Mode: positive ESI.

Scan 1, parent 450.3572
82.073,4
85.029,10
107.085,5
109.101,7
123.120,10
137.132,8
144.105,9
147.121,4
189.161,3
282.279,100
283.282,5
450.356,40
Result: Best ion formula, uncertain: C27H48NO4+. (p = 0.63). Observed at 6.9 min.
Peak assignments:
450.356 C27H48NO4+ (precursor)
282.279 C18H36NO+
137.132 C10H17+
109.101 C8H13+
107.085 C8H11+
85.029 C4H5O2+

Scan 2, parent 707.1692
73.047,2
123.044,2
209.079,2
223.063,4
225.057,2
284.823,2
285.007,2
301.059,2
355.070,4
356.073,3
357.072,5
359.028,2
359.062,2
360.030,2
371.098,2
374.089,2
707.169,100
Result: Likely siloxane background ion. A better scan would help confirm this. (p = 0.93). Observed at 9.7 min.

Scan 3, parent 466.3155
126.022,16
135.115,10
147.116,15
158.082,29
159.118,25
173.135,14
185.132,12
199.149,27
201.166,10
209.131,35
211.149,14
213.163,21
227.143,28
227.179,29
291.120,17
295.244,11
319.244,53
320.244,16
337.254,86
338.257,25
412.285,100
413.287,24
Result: Likely glycocholic acid, CC(CCC(=O)NCC(=O)O)C1CCC2C3C(O)CC4CC(O)CCC4(C)C3CC(O)C12C (C26H43NO6, [M+H]+). Likely class: Steroids and steroid derivatives. (p = 0.87). Observed at 5.2 min.
Ranked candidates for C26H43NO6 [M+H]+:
glycocholic acid, CC(CCC(=O)NCC(=O)O)C1CCC2C3C(O)CC4CC(O)CCC4(C)C3CC(O)C12C (0.87)
other (0.13)
Peak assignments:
412.285 C26H38NO3+ (3 H2O lost)
337.254 C24H33O+
227.179 C17H23+
227.143 C16H19O+
213.163 C16H21+
211.149 C16H19+
199.149 C15H19+
185.132 C14H17+
158.082 C7H12NO3+

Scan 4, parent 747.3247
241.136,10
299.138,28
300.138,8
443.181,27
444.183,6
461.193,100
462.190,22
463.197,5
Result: Tentatively C=CC1=C(C)C(=Cc2[nH]c(Cc3[nH]c(C=C4NC(=O)C(C)=C4C=C)c(C)c3CCC(=O)OCC3OC(O)C(O)C(O)C3O)c(CCC(=O)O)c2C)NC1=O or a related isomer (C39H46N4O11, [M+H]+). (p = 0.52). Observed at 5.9 min.
Ranked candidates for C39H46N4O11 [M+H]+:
C=CC1=C(C)C(=Cc2[nH]c(Cc3[nH]c(C=C4NC(=O)C(C)=C4C=C)c(C)c3CCC(=O)OCC3OC(O)C(O)C(O)C3O)c(CCC(=O)O)c2C)NC1=O (0.08)
C=CC1=C(C)C(=Cc2[nH]c(Cc3[nH]c(C=C4NC(=O)C(C)=C4C=C)c(C)c3CCC(=O)O)c(CCC(=O)OC3OC(CO)C(O)C(O)C3O)c2C)NC1=O (0.08)
C=CC1=C(C)C(=Cc2[nH]c(Cc3[nH]c(C=C4NC(=O)C(C)=C4C=C)c(C)c3CCC(=O)O)c(CCC(=O)OC3C(O)OC(CO)C(O)C3O)c2C)NC1=O (in silico) (0.03)
other (0.81)
Peak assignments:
461.193 C23H29N2O8+
443.181 C23H27N2O7+
300.138 C21H18NO+
299.138 C14H21NO6+•

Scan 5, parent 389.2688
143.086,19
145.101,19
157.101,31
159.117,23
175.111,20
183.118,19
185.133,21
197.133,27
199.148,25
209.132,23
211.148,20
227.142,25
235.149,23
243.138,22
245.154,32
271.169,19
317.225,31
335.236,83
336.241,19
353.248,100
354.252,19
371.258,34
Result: Likely CC(CCC(=O)O)C1CCC2C3C(O)C(O)C4CC(O)CCC4(C)C3CC(O)C12C or a close isomer (C24H40O6, [M+H-2H2O]+). (p = 0.80). Observed at 5.3 min.
Ranked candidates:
3beta,7alpha,12alpha-Trihydroxychol-5-en-24-oic Acid, CC(CCC(=O)O)C1CCC2C3C(O)C=C4CC(O)CCC4(C)C3CC(O)C12C as [M+H-H2O]+ (0.11)
CC(CCC(=O)O)C1CCC2C3C(O)C(O)C4CC(O)CCC4(C)C3CC(O)C12C as [M+H-2H2O]+ (0.05)
CC(CCC(=O)O)C1CCC2C3C(=O)C(O)C4CC(O)CCC4(C)C3CCC12C as [M+H-H2O]+ (0.04)
other (0.80)
Peak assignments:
371.258 C24H35O3+ (H2O lost)
353.248 C24H33O2+ (2 H2O lost)
271.169 C18H23O2+
245.154 C16H21O2+
243.138 C16H19O2+
227.142 C16H19O+
211.148 C16H19+
199.148 C15H19+
197.133 C15H17+
185.133 C14H17+
183.118 C14H15+
175.111 C12H15O+
159.117 C12H15+
157.101 C12H13+
145.101 C11H13+
143.086 C11H11+

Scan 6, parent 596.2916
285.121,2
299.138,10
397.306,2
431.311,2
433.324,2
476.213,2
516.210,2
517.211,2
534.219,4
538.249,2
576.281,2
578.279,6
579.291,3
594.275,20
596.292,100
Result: Ranked ion formulas (unconfirmed): C25H53NNaO7P2S+ (score 0.13, explains 90%). Observed at 5.5 min.

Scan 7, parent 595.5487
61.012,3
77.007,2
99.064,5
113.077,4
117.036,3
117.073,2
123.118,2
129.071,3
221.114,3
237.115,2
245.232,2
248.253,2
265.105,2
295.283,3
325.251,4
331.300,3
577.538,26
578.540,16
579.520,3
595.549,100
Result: Neutral losses: H2O to 577.538. Low-mass fragments fit 129.071 C10H9+. Observed at 8.8 min.

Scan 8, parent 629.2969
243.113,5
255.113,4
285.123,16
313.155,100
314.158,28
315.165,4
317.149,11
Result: Best ion formula, uncertain: C35H41N4O7+. (p = 0.69). Observed at 6.5 min.
Peak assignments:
317.149 C17H21N2O4+
313.155 C18H21N2O3+
285.123 C16H17N2O3+
243.113 C14H15N2O2+

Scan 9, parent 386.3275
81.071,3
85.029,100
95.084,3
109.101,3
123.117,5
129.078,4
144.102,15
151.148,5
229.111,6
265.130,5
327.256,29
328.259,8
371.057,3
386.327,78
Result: Best ion formula, uncertain: C22H44NO4+. A better scan would help confirm this. (p = 0.74). Observed at 6.5 min.
Peak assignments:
386.327 C22H44NO4+ (precursor)
151.148 C11H19+
144.102 C7H14NO2+
123.117 C9H15+
85.029 C4H5O2+

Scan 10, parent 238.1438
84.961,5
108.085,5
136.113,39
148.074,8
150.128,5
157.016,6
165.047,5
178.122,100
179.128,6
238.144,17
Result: Ion C13H20NO3+, likely [M+H]+ of C13H19NO3; structure open. A better scan would help confirm this. (p = 0.82). Observed at 5.4 min.
Peak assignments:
238.144 C13H20NO3+ (precursor)
178.122 C11H16NO+ (C2H4O2 lost)
150.128 C10H16N+ (C3H4O3 lost)

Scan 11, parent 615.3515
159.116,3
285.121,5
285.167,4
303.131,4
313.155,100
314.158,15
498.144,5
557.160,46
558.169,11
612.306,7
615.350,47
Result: Best ion formula, uncertain: C33H52NaO9+. A better scan would help confirm this. Observed at 6.1 min.

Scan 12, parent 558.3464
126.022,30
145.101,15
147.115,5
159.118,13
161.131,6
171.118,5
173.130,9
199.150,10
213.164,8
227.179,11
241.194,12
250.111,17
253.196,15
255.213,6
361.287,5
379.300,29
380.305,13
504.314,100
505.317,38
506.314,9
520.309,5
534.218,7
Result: Ion C29H52NO7S+, likely [M+H]+ of C29H51NO7S; structure open. (p = 0.90). Observed at 5.5 min.
Ranked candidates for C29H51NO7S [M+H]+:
CC(CCCC(C)C1CCC2C3C(O)CC4CC(O)CCC4(C)C3CC(O)C12C)C(=O)NCCS(=O)(=O)O (0.44)
other (0.56)
Peak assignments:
506.314 C25H48NO7S+ (C4H4 lost)
504.314 C29H46NO4S+ (3 H2O lost)
379.300 C27H39O+
255.213 C16H31S+
253.196 C19H25+
250.111 C10H20NO4S+
213.164 C16H21+
171.118 C13H15+
145.101 C11H13+
126.022 C2H8NO3S+

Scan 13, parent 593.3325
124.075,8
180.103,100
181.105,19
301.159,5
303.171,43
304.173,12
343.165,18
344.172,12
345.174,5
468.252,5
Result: Tentatively Urobilinogen, CCC1=C(C)C(Cc2[nH]c(Cc3[nH]c(CC4NC(=O)C(C)=C4CC)c(C)c3CCC(=O)O)c(CCC(=O)O)c2C)NC1=O (C33H44N4O6, [M+H]+). (p = 0.64). Observed at 5.8 min.
Ranked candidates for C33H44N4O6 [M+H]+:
Urobilinogen, CCC1=C(C)C(Cc2[nH]c(Cc3[nH]c(CC4NC(=O)C(C)=C4CC)c(C)c3CCC(=O)O)c(CCC(=O)O)c2C)NC1=O (0.64)
CCC1=C(C)C(Cc2[nH]c(Cc3[nH]c(CC4NC(=O)C(CC)=C4C)c(C)c3CCC(=O)O)c(CCC(=O)O)c2C)NC1=O (0.06)
other (0.30)
Peak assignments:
344.172 C19H24N2O4+•
343.165 C19H23N2O4+
303.171 C17H23N2O3+
301.159 C22H21O+
180.103 C10H14NO2+
124.075 C7H10NO+

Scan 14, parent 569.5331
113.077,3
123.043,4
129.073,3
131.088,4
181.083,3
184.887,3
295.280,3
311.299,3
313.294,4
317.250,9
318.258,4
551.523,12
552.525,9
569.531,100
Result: Likely inorganic or metal-containing ion. A better scan would help confirm this. (p = 0.78). Observed at 8.7 min.

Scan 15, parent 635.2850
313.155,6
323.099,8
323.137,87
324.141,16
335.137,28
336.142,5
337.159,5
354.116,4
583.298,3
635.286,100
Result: Ion C35H40N4NaO6+, likely [M+Na]+ of C35H40N4O6; structure open. (p = 0.89). Observed at 7.0 min.
Ranked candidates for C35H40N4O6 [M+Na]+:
C=CC1=C(C)C(=Cc2[nH]c(Cc3[nH]c(C=C4NC(=O)C(C)=C4C=C)c(C)c3CCC(=O)OC)c(CCC(=O)OC)c2C)NC1=O (0.24)
C=CC1=C(C)C(=O)NC1=Cc1[nH]c(Cc2[nH]c(C=C3NC(=O)C(C)=C3C=C)c(C)c2CCC(=O)OC)c(CCC(=O)OC)c1C (0.19)
C=CC1=C(C)C(=O)NC1=Cc1[nH]c(Cc2[nH]c(C=C3NC(=O)C(C)=C3C=C)c(C)c2CC(C)C(=O)O)c(CC(C)C(=O)O)c1C (0.06)
C=CC1=C(C)C(=Cc2[nH]c(Cc3[nH]c(C=C4NC(=O)C(C=C)=C4C)c(C)c3CCC(=O)OC)c(CCC(=O)OC)c2C)NC1=O (0.05)
other (0.46)
Peak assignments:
635.286 C35H40N4NaO6+ (precursor)
337.159 C25H21O+
335.137 C18H20N2NaO3+
323.137 C17H20N2NaO3+
323.099 C13H15N4O6+
313.155 C18H21N2O3+

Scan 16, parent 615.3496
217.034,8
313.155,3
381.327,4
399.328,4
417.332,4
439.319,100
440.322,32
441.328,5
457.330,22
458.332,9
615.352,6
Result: Ion C33H52NaO9+, likely [M+Na]+ of C33H52O9; structure open. (p = 0.84). Observed at 6.3 min.
Ranked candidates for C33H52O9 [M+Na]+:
C=C1CCC(O)CC1=CC=C1CCCC2(C)C1CCC2C(C)CCC(OC1OC(C(=O)O)C(O)C(O)C1O)C(C)(C)O (0.18)
other (0.82)
Peak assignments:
615.352 C33H52NaO9+ (precursor)
439.319 C27H44NaO3+
217.034 C8H9O7+

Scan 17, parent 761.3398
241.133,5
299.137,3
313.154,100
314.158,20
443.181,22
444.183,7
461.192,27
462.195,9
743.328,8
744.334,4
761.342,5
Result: Ion C40H49N4O11+, likely [M+H]+ of C40H48N4O11; structure open. Likely class: Tetrapyrroles and derivatives. (p = 0.76). Observed at 5.8 min.
Peak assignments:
761.342 C40H49N4O11+ (precursor)
743.328 C40H47N4O10+ (H2O lost)
461.192 C23H29N2O8+
443.181 C23H27N2O7+
313.154 C18H21N2O3+
241.133 C15H17N2O+

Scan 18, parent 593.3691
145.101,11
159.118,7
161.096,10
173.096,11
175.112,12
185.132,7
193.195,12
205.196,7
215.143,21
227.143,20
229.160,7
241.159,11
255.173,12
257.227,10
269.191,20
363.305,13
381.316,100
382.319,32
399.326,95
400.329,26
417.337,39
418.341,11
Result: Ion C33H53O9+, likely [M+H]+ of C33H52O9; structure open. (p = 0.75). Observed at 6.3 min.
Peak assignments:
417.337 C27H45O3+
399.326 C27H43O2+
381.316 C27H41O+
363.305 C27H39+
257.227 C19H29+
241.159 C17H21O+
229.160 C16H21O+
227.143 C16H19O+
215.143 C15H19O+
205.196 C15H25+
193.195 C14H25+
185.132 C14H17+
175.112 C12H15O+
173.096 C12H13O+
161.096 C11H13O+
159.118 C12H15+
145.101 C11H13+

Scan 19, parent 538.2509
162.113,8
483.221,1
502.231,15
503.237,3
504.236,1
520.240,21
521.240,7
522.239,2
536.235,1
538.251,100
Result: Best ion formula, uncertain: C30H34F2N3O4+. A better scan would help confirm this. (p = 0.70). Observed at 5.5 min.
Ranked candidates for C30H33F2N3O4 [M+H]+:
CC(C)(O)c1ccc(CN2CCC(c3ccc4ncc(C5CCC(=O)NC5=O)cc4c3F)C(C)(O)C2)cc1F (0.14)
Cc1cccc(C(F)F)c1Oc1ccc(C(C)(C)O)cc1-c1cn(C)c(=O)c2[nH]c(C(=O)NC(C)(C)C)cc12 (0.04)
other (0.82)
Peak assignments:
538.251 C30H34F2N3O4+ (precursor)
520.240 C30H32F2N3O3+ (H2O lost)
502.231 C30H30F2N3O2+ (2 H2O lost)
162.113 C7H16NO3+

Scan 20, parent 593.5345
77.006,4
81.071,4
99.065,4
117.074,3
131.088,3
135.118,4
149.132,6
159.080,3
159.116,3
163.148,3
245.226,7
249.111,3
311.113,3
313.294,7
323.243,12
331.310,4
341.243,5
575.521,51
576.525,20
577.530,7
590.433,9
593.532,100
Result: Low-mass fragments fit 163.148 C12H19+, 149.132 C11H17+. Observed at 8.3 min.

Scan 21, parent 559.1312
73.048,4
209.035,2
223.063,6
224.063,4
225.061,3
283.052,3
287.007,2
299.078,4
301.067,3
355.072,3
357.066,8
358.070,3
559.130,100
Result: Likely siloxane background ion. A better scan would help confirm this. (p = 0.93). Observed at 8.7 min.

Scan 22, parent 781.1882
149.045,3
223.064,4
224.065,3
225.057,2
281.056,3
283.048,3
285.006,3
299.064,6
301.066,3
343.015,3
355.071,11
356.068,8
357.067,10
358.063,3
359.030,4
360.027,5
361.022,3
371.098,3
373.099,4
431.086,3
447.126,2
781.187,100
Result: Low-mass fragments fit 149.045 C5H9O5+. Observed at 10.2 min.

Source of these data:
Sample origin: Acinonyx jubatus
Instrument: maXis
Study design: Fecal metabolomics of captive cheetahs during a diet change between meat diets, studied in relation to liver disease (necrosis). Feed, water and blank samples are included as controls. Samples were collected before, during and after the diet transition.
Method: C18 positive ESI maXis
Treatment: diet change to new meat diet
Health: healthy
Material: feces
Time: Pre-transition
Data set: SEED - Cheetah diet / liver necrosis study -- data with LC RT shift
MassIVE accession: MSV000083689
